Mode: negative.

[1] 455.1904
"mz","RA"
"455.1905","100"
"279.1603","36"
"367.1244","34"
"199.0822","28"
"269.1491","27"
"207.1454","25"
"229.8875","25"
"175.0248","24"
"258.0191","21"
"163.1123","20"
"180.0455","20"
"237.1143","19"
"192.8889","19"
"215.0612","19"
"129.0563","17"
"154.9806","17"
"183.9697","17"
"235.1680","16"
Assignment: Ion formula probably C22H31O10-. This scan alone may not settle the call. Much of the strong signal is not assigned to this ion. Elutes at 4.5 min. Collision energy 15.

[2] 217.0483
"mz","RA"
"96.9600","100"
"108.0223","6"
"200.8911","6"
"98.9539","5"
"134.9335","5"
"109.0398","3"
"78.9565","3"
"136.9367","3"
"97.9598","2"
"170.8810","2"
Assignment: Reads as inorganic or metal-containing ion. Elutes at 0.7 min. Collision energy 15.

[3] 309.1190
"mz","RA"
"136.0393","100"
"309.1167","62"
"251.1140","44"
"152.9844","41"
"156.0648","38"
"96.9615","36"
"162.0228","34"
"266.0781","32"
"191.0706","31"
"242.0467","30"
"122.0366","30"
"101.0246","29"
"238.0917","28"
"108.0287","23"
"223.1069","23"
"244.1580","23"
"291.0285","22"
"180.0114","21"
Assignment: Fragments with one fitting formula: 101.0246 C4H5O3-. Ranked ion formulas (unconfirmed): C13H17N4O5-, score 0.08. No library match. Elutes at 2.2 min. Collision energy 15.

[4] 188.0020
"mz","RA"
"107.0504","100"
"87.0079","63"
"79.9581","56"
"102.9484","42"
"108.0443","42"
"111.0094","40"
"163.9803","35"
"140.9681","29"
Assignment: Ion formula C6H6NO4S-; adduct and structure open. This scan alone may not settle the call. Much of the strong signal is not assigned to this ion. Elutes at 1.6 min. Collision energy 15.

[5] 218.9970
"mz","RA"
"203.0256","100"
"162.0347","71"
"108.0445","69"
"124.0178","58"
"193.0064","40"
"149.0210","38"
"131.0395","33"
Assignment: Ion formula probably C7H7O6S-. This scan alone may not settle the call. Much of the strong signal is not assigned to this ion. Elutes at 2.4 min. Collision energy 15.

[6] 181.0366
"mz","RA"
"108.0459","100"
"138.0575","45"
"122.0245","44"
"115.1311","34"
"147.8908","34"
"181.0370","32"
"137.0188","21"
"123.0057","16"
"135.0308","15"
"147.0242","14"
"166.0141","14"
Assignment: Ion formula probably C6H5N4O3-. Much of the strong signal is not assigned to this ion. Elutes at 1.4 min. Collision energy 15.

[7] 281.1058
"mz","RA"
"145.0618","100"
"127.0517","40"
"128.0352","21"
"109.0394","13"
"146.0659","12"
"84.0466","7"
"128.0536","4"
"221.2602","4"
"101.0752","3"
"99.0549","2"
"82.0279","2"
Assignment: Fragments with one fitting formula: 84.0466 C4H6NO-. Formula: undetermined. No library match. Elutes at 3.1 min. Collision energy 15.

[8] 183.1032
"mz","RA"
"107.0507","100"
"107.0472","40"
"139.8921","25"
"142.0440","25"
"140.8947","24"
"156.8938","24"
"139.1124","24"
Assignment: Ion formula probably C10H15O3-. This scan alone may not settle the call. Much of the strong signal is not assigned to this ion. Elutes at 4.0 min. Collision energy 15.

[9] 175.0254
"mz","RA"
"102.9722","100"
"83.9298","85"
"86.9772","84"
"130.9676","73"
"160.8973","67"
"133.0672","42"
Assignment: Ion formula probably C6H7O6-. This scan alone may not settle the call. Much of the strong signal is not assigned to this ion. Elutes at 4.2 min. Collision energy 15.

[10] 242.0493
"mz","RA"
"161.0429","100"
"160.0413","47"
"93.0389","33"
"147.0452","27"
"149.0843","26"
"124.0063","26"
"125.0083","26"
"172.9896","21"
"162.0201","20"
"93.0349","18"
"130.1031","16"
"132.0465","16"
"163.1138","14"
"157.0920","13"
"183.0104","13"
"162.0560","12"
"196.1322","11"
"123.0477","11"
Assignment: Ion formula probably C10H12NO4S-. Elutes at 2.2 min. Collision energy 15.

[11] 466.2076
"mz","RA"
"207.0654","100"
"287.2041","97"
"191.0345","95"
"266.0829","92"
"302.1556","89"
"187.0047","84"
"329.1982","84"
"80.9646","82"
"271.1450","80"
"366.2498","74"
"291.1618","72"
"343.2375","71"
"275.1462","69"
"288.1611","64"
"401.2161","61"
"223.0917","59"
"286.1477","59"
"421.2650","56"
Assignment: Ion C23H32NO9-, likely [M-H]- of C23H33NO9; structure open. This scan alone may not settle the call. Elutes at 6.2 min. Collision energy 15.
Peak formulas, by exact mass: 191.0345: C10H7O4- | 207.0654: C11H11O4- | 275.1462: C20H19O- (loss of C3H13NO8) | 286.1477: C17H20NO3- (loss of C6H12O6) | 287.2041: C19H27O2- (loss of C4H5NO7) | 288.1611: C17H22NO3- (loss of C6H10O6) | 291.1618: C17H23O4- (loss of C6H9NO5) | 302.1556: C21H20NO- (loss of C2H12O8) | 329.1982: C17H29O6- (loss of C6H3NO3)

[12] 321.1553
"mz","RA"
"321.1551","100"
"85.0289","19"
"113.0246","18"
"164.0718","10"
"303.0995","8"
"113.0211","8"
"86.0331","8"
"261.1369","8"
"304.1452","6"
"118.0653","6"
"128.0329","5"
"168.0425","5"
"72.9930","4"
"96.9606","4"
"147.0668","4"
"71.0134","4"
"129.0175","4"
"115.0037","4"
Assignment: Fragments with one fitting formula: 115.0037 C4H3O4-, 113.0246 C5H5O3-, 72.9930 C2HO3-, 71.0134 C3H3O2-. Formula: undetermined. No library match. Elutes at 2.7 min. Collision energy 15.

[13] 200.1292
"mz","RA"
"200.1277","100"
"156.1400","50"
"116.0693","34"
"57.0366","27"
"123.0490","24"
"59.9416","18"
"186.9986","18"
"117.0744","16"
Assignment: Ion formula probably C10H18NO3-. Elutes at 3.2 min. Collision energy 15.

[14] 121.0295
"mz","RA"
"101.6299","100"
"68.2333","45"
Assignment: Ion formula probably C7H5O2-. May be an in-source fragment. Much of the strong signal is not assigned to this ion. Elutes at 4.2 min. Collision energy 15.

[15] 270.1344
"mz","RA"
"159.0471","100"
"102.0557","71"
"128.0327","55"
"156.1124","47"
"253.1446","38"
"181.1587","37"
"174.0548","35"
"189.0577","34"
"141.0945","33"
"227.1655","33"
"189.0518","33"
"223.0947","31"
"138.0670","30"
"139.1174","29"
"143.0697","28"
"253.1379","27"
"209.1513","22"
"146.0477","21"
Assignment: Fragments with one fitting formula: 102.0557 C4H8NO2-. Formula: undetermined. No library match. Elutes at 6.0 min. Collision energy 15.

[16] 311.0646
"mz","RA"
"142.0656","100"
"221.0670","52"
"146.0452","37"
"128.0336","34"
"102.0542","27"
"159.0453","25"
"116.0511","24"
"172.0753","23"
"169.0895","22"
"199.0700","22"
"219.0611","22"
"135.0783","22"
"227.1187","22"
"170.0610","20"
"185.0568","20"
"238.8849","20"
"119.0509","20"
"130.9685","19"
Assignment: Ion formula probably C14H12N2NaO5-. This ion alone may not settle the call. Elutes at 3.8 min. Collision energy 15.

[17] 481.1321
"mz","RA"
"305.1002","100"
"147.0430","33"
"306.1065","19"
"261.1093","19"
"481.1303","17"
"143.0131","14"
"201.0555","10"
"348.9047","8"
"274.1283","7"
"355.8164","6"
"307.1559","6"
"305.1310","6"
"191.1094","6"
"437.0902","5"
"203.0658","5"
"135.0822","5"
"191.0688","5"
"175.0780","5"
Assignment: Ion formula probably C20H26NaO12-. This ion alone may not settle the call. Elutes at 3.5 min. Collision energy 15.
Peak formulas, by exact mass: 135.0822: C9H11O- | 147.0430: C7H8NaO2- | 175.0780: C11H11O2- | 191.0688: C9H12NaO3- | 191.1094: C12H15O2- | 201.0555: C12H9O3- | 261.1093: C13H18NaO4- | 305.1002: C14H18NaO6- (loss of C6H8O6) | 307.1559: C17H23O5- (loss of C3H3NaO7) | 481.1303: precursor

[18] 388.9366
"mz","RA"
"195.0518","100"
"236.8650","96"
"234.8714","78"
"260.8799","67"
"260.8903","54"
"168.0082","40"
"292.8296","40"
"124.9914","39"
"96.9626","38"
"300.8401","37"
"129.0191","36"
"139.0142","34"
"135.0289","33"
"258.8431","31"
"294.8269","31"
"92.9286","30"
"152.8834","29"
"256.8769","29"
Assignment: Fragments with one fitting formula: 139.0142 C5H3N2O3-. Formula: undetermined. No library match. Elutes at 0.7 min. Collision energy 15.

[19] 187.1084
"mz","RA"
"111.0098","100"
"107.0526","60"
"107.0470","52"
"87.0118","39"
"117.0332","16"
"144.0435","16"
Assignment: Ion formula probably C8H15N2O3-. Much of the strong signal is not assigned to this ion. Elutes at 1.7 min. Collision energy 15.

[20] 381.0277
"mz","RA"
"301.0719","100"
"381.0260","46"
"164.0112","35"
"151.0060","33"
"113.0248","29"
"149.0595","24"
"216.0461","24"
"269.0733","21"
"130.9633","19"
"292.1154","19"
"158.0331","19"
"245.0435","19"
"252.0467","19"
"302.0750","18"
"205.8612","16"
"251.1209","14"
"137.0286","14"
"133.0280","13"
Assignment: Ion formula probably C16H13O9S-. Elutes at 5.9 min. Collision energy 15.

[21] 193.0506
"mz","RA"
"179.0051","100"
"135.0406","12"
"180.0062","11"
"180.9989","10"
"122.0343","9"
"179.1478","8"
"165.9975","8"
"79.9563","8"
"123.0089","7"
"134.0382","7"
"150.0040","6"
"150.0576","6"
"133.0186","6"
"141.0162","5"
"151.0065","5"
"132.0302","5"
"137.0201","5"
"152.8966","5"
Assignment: Ion C10H9O4-, likely [M-H]- of C10H10O4; structure open. Much of the strong signal is not assigned to this ion. Elutes at 2.3 min. Collision energy 15.

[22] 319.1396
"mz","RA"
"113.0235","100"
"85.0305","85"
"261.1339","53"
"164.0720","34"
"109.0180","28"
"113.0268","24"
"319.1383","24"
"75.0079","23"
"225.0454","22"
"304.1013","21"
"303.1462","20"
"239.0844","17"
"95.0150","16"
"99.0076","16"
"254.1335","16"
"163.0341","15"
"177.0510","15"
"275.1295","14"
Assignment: Ion formula probably C14H23O8-. Elutes at 2.6 min. Collision energy 15.
Peak formulas, by exact mass: 75.0079: C2H3O3- | 85.0305: C4H5O2- | 95.0150: C5H3O2- | 99.0076: C4H3O3- | 113.0235: C5H5O3- | 261.1339: C12H21O6- (loss of C2H2O2) | 319.1383: precursor

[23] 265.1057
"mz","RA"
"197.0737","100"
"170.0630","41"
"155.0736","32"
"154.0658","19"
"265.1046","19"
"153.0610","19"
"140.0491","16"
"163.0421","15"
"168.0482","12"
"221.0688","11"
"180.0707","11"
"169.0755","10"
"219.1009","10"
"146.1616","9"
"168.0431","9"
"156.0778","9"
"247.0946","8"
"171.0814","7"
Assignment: Ion formula C12H18NaO5-; adduct and structure open. This ion alone may not settle the call. Much of the strong signal is not assigned to this ion. Elutes at 3.7 min. Collision energy 15.

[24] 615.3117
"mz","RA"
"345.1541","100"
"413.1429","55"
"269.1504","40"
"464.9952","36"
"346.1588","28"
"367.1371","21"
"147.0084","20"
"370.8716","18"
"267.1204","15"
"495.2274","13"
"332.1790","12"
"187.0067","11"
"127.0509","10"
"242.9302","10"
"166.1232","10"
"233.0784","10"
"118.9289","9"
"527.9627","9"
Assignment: Ion C29H47N2O12-, likely [M-H]- of C29H48N2O12; structure open. This scan alone may not settle the call. Elutes at 4.6 min. Collision energy 15.
Peak formulas, by exact mass: 127.0509: C5H7N2O2- | 166.1232: C10H16NO- | 233.0784: C8H13N2O6- | 269.1504: C13H21N2O4-

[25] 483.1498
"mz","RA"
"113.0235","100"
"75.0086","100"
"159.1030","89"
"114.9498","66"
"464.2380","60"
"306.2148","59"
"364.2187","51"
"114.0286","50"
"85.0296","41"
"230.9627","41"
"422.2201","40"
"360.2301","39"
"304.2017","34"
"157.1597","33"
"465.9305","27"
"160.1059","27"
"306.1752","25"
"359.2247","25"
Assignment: Ion formula probably C22H27O12-. The spectrum may be mixed. Elutes at 6.4 min. Collision energy 15.

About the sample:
MS platform: Waters SYNAPT G2-S
